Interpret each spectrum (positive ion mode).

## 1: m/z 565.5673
peak_list = {565.5668: (8, "C36H73N2O2+ (precursor)"), 328.3406: 6, 327.3372: (22, "C20H43N2O+"), 311.3143: 21, 310.3109: (97, "C20H40NO+"), 309.3267: (29, "C20H41N2+"), 300.3095: 5, 299.3059: (23, "C18H39N2O+"), 283.2828: 19, 282.2795: (100, "C18H36NO+"), 281.2954: (34, "C18H37N2+"), 131.0708: 4, 95.0857: (5, "C7H11+"), 81.0701: (5, "C6H9+"), 69.0702: (5, "C5H9+")}
What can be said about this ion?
Likely N-[2-(hexadecanoylamino)ethyl]octadecanamide, CCCCCCCCCCCCCCCCCC(=O)NCCNC(=O)CCCCCCCCCCCCCCC or a close isomer (C36H72N2O2, [M+H]+). Estimated probability 0.72. Eluted at 5.8 min.
Structure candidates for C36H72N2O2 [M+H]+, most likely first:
N-[2-(hexadecanoylamino)ethyl]octadecanamide, CCCCCCCCCCCCCCCCCC(=O)NCCNC(=O)CCCCCCCCCCCCCCC, p=72%
other, p=28%

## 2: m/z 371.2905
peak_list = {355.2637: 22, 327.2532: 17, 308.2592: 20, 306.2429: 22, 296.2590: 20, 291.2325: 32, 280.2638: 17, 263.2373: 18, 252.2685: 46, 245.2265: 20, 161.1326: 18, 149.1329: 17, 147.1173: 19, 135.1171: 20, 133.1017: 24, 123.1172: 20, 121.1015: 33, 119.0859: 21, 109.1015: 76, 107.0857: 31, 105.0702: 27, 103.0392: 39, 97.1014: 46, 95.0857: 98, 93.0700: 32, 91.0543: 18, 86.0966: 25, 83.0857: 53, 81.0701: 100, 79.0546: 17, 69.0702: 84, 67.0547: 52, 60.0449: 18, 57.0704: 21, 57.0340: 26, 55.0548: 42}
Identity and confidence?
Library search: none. Ranked ion formulas (unconfirmed): C20H39N2O4+ (96% of fragment height). If right, neutral C20H38N2O4, [M+H]+. If C20H39N2O4+: fragments: 327.2532 C19H35O4+, 308.2592 C19H34NO2+, 306.2429 C19H32NO2+, 296.2590 C18H34NO2+, 291.2325 C19H31O2+, 280.2638 C18H34NO+, 263.2373 C18H31O+, 252.2685 C17H34N+, 245.2265 C18H29+, 161.1326 C12H17+, 149.1329 C11H17+, 147.1173 C11H15+, 135.1171 C10H15+, 133.1017 C10H13+, 123.1172 C9H15+, 121.1015 C9H13+, 119.0859 C9H11+, 109.1015 C8H13+, 107.0857 C8H11+, 105.0702 C8H9+, 103.0392 C4H7O3+, 97.1014 C7H13+, 95.0857 C7H11+, 93.0700 C7H9+, 91.0543 C7H7+, 86.0966 C5H12N+, 83.0857 C6H11+, 81.0701 C6H9+, 79.0546 C6H7+, 69.0702 C5H9+, 67.0547 C5H7+, 60.0449 C2H6NO+, 57.0704 C4H9+, 57.0340 C3H5O+, 55.0548 C4H7+. Precursor loses C2H5NO2 to 296.2590. Eluted at 5.8 min.

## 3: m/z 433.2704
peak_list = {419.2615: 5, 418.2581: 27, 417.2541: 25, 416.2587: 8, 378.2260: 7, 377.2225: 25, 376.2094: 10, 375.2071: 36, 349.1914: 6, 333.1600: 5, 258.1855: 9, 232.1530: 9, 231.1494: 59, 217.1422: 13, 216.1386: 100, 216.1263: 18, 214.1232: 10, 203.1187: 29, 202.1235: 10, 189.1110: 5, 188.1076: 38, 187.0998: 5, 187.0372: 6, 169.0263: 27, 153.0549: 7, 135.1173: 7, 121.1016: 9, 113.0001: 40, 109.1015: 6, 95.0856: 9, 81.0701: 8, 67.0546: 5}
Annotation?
Best ion formula, uncertain: C22H42O6P+. A better scan would help confirm this. Eluted at 5.8 min.

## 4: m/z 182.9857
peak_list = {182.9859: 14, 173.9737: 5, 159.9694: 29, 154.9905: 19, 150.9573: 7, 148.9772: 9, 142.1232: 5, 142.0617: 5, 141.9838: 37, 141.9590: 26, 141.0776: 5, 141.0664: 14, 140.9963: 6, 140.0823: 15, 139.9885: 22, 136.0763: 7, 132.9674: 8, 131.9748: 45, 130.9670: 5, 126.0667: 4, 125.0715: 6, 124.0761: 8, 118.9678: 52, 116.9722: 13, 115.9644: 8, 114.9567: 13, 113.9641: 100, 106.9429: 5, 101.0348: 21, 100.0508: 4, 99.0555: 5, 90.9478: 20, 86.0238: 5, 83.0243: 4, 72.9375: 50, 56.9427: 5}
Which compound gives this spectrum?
Likely inorganic or metal-containing ion. Estimated probability 0.80. Eluted at 5.8 min.

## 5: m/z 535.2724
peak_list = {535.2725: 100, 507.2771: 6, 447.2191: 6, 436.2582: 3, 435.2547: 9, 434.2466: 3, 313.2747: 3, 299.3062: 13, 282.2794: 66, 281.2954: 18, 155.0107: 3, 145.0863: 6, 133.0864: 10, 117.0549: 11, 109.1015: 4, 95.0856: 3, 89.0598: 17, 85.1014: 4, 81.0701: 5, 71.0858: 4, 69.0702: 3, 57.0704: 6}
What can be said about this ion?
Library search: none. Formula: undetermined. By mass alone: 145.0863 C7H13O3+, 133.0864 C6H13O3+, 117.0549 C5H9O3+, 109.1015 C8H13+, 95.0856 C7H11+, 89.0598 C4H9O2+, 85.1014 C6H13+, 81.0701 C6H9+, 71.0858 C5H11+, 57.0704 C4H9+. Commonly read as 89.0598 (polyethylene glycol unit), though other structures fit. Eluted at 5.8 min.

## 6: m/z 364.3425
peak_list = {348.2628: 9, 347.3150: 10, 347.2585: 56, 329.2478: 23, 291.1959: 9, 263.2010: 8, 179.1435: (12, "C12H19O+"), 177.1279: 15, 151.0968: (71, "C6H15O4+"), 149.1329: (7, "C11H17+"), 147.1173: (8, "C11H15+"), 140.0714: 8, 135.1174: (9, "C10H15+"), 135.0808: 11, 133.1016: (7, "C10H13+"), 133.0865: 23, 123.0808: (9, "C8H11O+"), 121.1016: (9, "C9H13+"), 119.0860: (10, "C9H11+"), 109.1015: (11, "C8H13+"), 107.0858: (12, "C8H11+"), 107.0706: (7, "C4H11O3+"), 97.1014: (8, "C7H13+"), 97.0650: (21, "C6H9O+"), 95.0857: (20, "C7H11+"), 93.0701: (12, "C7H9+"), 89.0599: 100, 85.1014: (19, "C6H13+"), 83.0858: (12, "C6H11+"), 81.0701: (26, "C6H9+"), 79.0545: (7, "C6H7+"), 71.0859: (38, "C5H11+"), 69.0703: (17, "C5H9+"), 67.0546: (9, "C5H7+"), 57.0704: (31, "C4H9+"), 55.0547: (7, "C4H7+")}
Which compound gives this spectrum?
C20H46NO4+; most likely C20H42O4 as [M+NH4]+. No structure assigned. Estimated probability 0.74. Eluted at 5.7 min.
Structure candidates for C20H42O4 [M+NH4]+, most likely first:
2-[2-(2-tetradecoxyethoxy)ethoxy]ethanol, CCCCCCCCCCCCCCOCCOCCOCCO, p=39%
1-[2-(2-hydroxyethoxy)ethoxy]hexadecan-2-ol, CCCCCCCCCCCCCCC(O)COCCOCCO, p=3%
other, p=58%

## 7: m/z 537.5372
peak_list = {401.2882: 6, 400.2849: 27, 372.2536: 8, 300.3094: 4, 299.3059: (22, "C18H39N2O+"), 286.2167: 7, 283.2828: 20, 282.2794: (100, "C18H36NO+"), 281.2954: (29, "C18H37N2+"), 259.1891: 4, 258.1855: 36, 117.0550: 5}
Best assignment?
C34H69N2O2+; most likely C34H68N2O2 as [M+H]+. No structure assigned. A better scan would help confirm this. Estimated probability 0.73. Eluted at 5.9 min.
Structure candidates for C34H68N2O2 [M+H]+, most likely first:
N-[2-(hexadecanoylamino)ethyl]hexadecanamide, CCCCCCCCCCCCCCCC(=O)NCCNC(=O)CCCCCCCCCCCCCCC, p=23%
2-hexyl-N-[2-(2-hexyldecanoylamino)ethyl]decanamide, CCCCCCCCC(CCCCCC)C(=O)NCCNC(=O)C(CCCCCC)CCCCCCCC, p=6%
other, p=71%

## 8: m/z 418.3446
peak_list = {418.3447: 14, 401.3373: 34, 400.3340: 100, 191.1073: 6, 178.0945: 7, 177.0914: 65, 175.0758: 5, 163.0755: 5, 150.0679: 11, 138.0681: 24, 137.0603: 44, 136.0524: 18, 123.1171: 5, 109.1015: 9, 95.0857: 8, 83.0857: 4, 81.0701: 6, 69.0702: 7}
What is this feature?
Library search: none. Ranked ion formulas (unconfirmed): C24H49ClNO2+ (88% of fragment height); C25H44N3O2+ (88% of fragment height). Precursor loses H2O to 400.3340. By mass alone: 137.0603 C8H9O2+, 109.1015 C8H13+, 95.0857 C7H11+, 81.0701 C6H9+, 69.0702 C5H9+. Eluted at 5.8 min.

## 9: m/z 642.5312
peak_list = {297.2426: (30, "C18H33O3+"), 280.2354: 17, 279.2321: (91, "C18H31O2+"), 261.2215: (41, "C18H29O+"), 243.2109: (21, "C18H27+"), 179.1434: (16, "C12H19O+"), 173.1329: (8, "C13H17+"), 173.1176: (19, "C9H17O3+"), 165.1276: (17, "C11H17O+"), 161.1326: (25, "C12H17+"), 149.1328: (11, "C11H17+"), 147.1172: (23, "C11H15+"), 145.1016: (8, "C11H13+"), 137.1330: (20, "C10H17+"), 135.1172: (27, "C10H15+"), 133.1016: (15, "C10H13+"), 131.0860: (9, "C10H11+"), 123.1171: (44, "C9H15+"), 121.1015: (35, "C9H13+"), 119.0859: (13, "C9H11+"), 109.1014: (68, "C8H13+"), 107.0857: (17, "C8H11+"), 105.0701: (9, "C8H9+"), 99.0805: (8, "C6H11O+"), 97.1013: (20, "C7H13+"), 97.0649: (8, "C6H9O+"), 95.0856: (98, "C7H11+"), 93.0700: (15, "C7H9+"), 85.0649: (10, "C5H9O+"), 83.0857: (18, "C6H11+"), 81.0701: (100, "C6H9+"), 79.0545: (8, "C6H7+"), 71.0495: (9, "C4H7O+"), 69.0702: (15, "C5H9+"), 67.0546: (47, "C5H7+"), 59.0496: (14, "C3H7O+")}
What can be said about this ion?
Best ion formula, uncertain: C37H72NO7+. Estimated probability 0.52. Eluted at 5.8 min.

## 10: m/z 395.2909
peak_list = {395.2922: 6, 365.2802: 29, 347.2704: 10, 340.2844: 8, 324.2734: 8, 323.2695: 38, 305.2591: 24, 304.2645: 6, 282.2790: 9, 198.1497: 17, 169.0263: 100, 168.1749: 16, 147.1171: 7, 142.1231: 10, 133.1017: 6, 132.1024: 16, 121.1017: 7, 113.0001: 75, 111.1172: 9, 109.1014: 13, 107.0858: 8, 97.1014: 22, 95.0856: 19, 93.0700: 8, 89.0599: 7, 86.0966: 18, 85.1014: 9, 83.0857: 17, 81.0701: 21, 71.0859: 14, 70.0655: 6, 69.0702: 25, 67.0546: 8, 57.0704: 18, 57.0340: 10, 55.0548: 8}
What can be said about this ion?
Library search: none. Formula: undetermined. Precursor loses CH2O to 365.2802. By mass alone: 168.1749 C11H22N+, 147.1171 C11H15+, 142.1231 C8H16NO+, 133.1017 C10H13+, 132.1024 C6H14NO2+, 121.1017 C9H13+, 111.1172 C8H15+, 109.1014 C8H13+, 107.0858 C8H11+, 97.1014 C7H13+, 95.0856 C7H11+, 93.0700 C7H9+, 89.0599 C4H9O2+, 86.0966 C5H12N+, 85.1014 C6H13+, 83.0857 C6H11+, 81.0701 C6H9+, 71.0859 C5H11+, 70.0655 C4H8N+, 69.0702 C5H9+, 67.0546 C5H7+, 57.0704 C4H9+, 57.0340 C3H5O+, 55.0548 C4H7+. Commonly read as 86.0966 (leucine or isoleucine immonium), though other structures fit. Eluted at 5.8 min.

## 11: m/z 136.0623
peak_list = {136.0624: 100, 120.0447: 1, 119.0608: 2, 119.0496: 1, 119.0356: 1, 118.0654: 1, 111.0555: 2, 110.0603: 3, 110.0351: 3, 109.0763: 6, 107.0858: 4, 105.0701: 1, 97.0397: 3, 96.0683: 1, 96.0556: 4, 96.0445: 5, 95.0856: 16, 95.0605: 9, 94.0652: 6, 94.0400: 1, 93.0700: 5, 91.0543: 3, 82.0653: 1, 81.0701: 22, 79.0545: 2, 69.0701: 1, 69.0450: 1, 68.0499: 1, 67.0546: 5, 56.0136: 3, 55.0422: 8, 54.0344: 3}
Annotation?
Best ion formula, uncertain: C5H6N5+. Eluted at 5.8 min.

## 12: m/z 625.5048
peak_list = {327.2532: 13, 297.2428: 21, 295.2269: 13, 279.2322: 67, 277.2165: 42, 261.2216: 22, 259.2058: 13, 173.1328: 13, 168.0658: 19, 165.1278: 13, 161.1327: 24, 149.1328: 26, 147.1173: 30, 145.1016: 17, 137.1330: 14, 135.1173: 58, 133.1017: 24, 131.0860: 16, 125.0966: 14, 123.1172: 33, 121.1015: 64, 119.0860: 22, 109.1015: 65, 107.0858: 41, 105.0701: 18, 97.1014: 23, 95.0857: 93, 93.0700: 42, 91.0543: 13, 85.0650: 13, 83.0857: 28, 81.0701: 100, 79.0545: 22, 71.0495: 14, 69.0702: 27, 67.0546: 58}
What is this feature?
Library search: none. Ranked ion formulas (unconfirmed): C37H69O7+ (100% of fragment height). If right, neutral C37H68O7, [M+H]+. If C37H69O7+: fragments: 327.2532 C19H35O4+, 297.2428 C18H33O3+, 295.2269 C18H31O3+, 279.2322 C18H31O2+, 277.2165 C18H29O2+, 261.2216 C18H29O+, 259.2058 C18H27O+, 173.1328 C13H17+, 165.1278 C11H17O+, 161.1327 C12H17+, 149.1328 C11H17+, 147.1173 C11H15+, 145.1016 C11H13+, 137.1330 C10H17+, 135.1173 C10H15+, 133.1017 C10H13+, 131.0860 C10H11+, 125.0966 C8H13O+, 123.1172 C9H15+, 121.1015 C9H13+, 119.0860 C9H11+, 109.1015 C8H13+, 107.0858 C8H11+, 105.0701 C8H9+, 97.1014 C7H13+, 95.0857 C7H11+, 93.0700 C7H9+, 91.0543 C7H7+, 85.0650 C5H9O+, 83.0857 C6H11+, 81.0701 C6H9+, 79.0545 C6H7+, 71.0495 C4H7O+, 69.0702 C5H9+, 67.0546 C5H7+. Eluted at 5.8 min.

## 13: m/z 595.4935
peak_list = {310.3107: 9, 282.2794: 8, 281.2480: (7, "C18H33O2+"), 280.2355: 8, 279.2322: (41, "C18H31O2+"), 263.2374: (9, "C18H31O+"), 261.2216: (20, "C18H29O+"), 243.2111: (10, "C18H27+"), 179.1435: (17, "C12H19O+"), 175.1486: (8, "C13H19+"), 165.1277: (17, "C11H17O+"), 163.1484: (8, "C12H19+"), 161.1327: (24, "C12H17+"), 151.1120: (8, "C10H15O+"), 149.1329: (11, "C11H17+"), 147.1173: (23, "C11H15+"), 137.1331: (18, "C10H17+"), 135.1173: (21, "C10H15+"), 133.1017: (16, "C10H13+"), 123.1172: (35, "C9H15+"), 121.1016: (30, "C9H13+"), 119.0859: (12, "C9H11+"), 111.1171: (12, "C8H15+"), 109.1015: (57, "C8H13+"), 107.0858: (16, "C8H11+"), 105.0701: (9, "C8H9+"), 97.1014: (30, "C7H13+"), 95.0857: (99, "C7H11+"), 93.0701: (14, "C7H9+"), 83.0857: (29, "C6H11+"), 81.0701: (100, "C6H9+"), 79.0545: (8, "C6H7+"), 69.0702: (23, "C5H9+"), 67.0546: (46, "C5H7+"), 57.0704: (7, "C4H9+"), 55.0548: (12, "C4H7+")}
What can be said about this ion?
Best ion formula, uncertain: C36H67O6+. Estimated probability 0.61. Eluted at 5.8 min.

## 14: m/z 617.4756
peak_list = {617.4757: (20, "C36H66NaO6+ (precursor)"), 322.2437: 11, 321.2403: (63, "C18H34NaO3+"), 320.2280: 20, 319.2247: (100, "C18H32NaO3+"), 279.2323: (4, "C18H31O2+"), 109.1014: (4, "C8H13+"), 95.0856: (5, "C7H11+"), 81.0701: (6, "C6H9+")}
What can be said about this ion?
C36H66NaO6+; most likely C36H66O6 as [M+Na]+. No structure assigned. Estimated probability 0.75. Eluted at 5.8 min.

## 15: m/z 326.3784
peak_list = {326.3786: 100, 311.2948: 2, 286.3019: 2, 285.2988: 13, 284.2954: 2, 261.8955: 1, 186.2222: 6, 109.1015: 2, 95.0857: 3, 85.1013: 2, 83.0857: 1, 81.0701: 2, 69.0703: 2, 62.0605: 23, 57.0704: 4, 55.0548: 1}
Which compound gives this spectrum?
Best ion formula, uncertain: C22H48N+. Eluted at 5.9 min.

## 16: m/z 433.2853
peak_list = {433.2852: (61, "C28H37N2O2+ (precursor)"), 418.2577: 12, 417.2539: (13, "C27H33N2O2+ (loss of CH4)"), 416.3558: 10, 416.2587: (4, "C28H34NO2+ (loss of NH3)"), 415.3528: 59, 414.3495: 100, 377.2224: (13, "C24H29N2O2+ (loss of C4H8)"), 376.2093: 4, 375.2068: (17, "C24H27N2O2+ (loss of C4H10)"), 258.1854: (4, "C17H24NO+"), 232.1527: 4, 231.1493: (31, "C14H19N2O+"), 217.1414: 7, 216.1385: (45, "C14H18NO+"), 216.1262: 9, 214.1229: (4, "C14H16NO+"), 203.1185: (12, "C12H15N2O+"), 202.1234: (5, "C13H16NO+"), 192.1104: 8, 191.1072: (33, "C12H15O2+"), 188.1076: (15, "C12H14NO+"), 169.0262: 5, 164.0836: 4, 152.0836: 7, 152.0788: 13, 151.0756: (96, "C9H11O2+"), 150.0678: (31, "C9H10O2+•"), 113.0000: 8, 95.0856: (4, "C7H11+")}
Which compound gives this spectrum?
The ion is C28H37N2O2+. A better scan would help confirm this. Estimated probability 0.91. Eluted at 5.8 min.

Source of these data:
Species: Mus musculus
Acquired on: Q-Exactive
Material: feces
Project: assorted dataset
Repository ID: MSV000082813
